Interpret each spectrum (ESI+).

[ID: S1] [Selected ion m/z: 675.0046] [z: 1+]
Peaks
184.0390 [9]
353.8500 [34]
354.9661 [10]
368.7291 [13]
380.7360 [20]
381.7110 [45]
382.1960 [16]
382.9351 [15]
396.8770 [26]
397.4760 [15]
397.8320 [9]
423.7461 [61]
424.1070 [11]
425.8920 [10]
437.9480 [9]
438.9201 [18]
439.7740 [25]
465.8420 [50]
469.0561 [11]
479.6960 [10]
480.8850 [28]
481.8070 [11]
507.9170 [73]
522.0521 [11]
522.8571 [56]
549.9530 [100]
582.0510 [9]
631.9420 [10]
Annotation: Reads as inorganic or metal-containing ion. Estimated probability 0.65. It comes off at 46.5 min.

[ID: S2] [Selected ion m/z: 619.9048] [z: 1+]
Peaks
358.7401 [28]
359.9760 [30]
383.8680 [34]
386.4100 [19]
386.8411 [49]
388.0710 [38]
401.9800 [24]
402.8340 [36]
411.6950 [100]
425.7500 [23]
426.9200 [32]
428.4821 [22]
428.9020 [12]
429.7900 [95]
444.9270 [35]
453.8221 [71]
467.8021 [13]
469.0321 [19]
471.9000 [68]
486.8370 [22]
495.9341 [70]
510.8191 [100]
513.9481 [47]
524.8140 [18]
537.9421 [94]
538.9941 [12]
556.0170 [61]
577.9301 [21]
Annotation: Reads as inorganic or metal-containing ion. Estimated probability 0.65. It comes off at 46.5 min.

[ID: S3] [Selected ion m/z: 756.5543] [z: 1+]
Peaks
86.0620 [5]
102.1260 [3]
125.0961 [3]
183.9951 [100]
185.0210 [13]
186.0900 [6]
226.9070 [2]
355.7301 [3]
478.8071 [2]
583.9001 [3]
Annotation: Fragment formulas: 186.0900 C12H12NO+, 185.0210 C4H10O6P+. Tentatively the lipid PC 34:3 (C42H78NO8P, [M+H]+). Estimated probability 0.57. It comes off at 46.5 min.

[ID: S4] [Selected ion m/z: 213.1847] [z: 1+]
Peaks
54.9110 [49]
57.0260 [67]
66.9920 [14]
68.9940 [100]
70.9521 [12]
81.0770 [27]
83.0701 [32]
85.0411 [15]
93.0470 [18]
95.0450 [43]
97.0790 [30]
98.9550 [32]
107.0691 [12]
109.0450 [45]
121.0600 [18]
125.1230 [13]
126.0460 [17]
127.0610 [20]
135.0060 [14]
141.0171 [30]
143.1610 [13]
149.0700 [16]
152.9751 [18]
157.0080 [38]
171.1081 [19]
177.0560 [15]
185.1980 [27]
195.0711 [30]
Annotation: Best ion formula, uncertain: C13H25O2+. Much of the strong signal is not assigned to this ion. It comes off at 46.5 min.

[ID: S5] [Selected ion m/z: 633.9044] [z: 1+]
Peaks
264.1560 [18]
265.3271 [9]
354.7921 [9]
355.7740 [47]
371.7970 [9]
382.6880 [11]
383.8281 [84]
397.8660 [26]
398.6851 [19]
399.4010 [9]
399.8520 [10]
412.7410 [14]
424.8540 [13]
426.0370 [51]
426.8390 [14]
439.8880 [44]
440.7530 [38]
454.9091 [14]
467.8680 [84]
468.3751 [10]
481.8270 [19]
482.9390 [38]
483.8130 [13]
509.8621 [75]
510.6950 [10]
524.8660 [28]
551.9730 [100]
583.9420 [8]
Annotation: Reads as inorganic or metal-containing ion. Estimated probability 0.65. It comes off at 46.5 min.

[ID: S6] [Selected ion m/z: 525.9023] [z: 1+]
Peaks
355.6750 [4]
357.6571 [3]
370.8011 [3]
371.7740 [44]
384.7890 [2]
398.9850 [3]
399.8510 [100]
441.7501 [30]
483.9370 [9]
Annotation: Reads as inorganic or metal-containing ion. Estimated probability 0.65. It comes off at 46.5 min.

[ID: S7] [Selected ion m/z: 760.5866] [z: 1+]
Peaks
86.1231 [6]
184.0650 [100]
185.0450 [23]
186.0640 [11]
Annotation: Best ion formula, uncertain: C42H83NO8P+. Estimated probability 0.58. It comes off at 46.5 min.

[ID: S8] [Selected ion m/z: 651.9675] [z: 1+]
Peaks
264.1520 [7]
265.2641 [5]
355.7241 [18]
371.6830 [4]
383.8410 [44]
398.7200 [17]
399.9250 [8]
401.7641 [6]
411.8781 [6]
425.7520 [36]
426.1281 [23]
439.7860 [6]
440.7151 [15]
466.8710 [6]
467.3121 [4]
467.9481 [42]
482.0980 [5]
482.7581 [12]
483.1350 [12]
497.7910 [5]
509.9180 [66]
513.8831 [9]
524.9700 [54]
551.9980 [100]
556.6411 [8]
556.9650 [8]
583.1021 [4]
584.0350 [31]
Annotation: Reads as inorganic or metal-containing ion. Estimated probability 0.65. It comes off at 46.6 min.

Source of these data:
Species: Homo sapiens
MS platform: Orbitrap Eclipse
Sample: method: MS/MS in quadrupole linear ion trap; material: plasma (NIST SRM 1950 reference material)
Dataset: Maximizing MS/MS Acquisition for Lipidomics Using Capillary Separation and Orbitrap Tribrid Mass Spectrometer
Tags: lipidomics, nanoLC, tribrid instrument
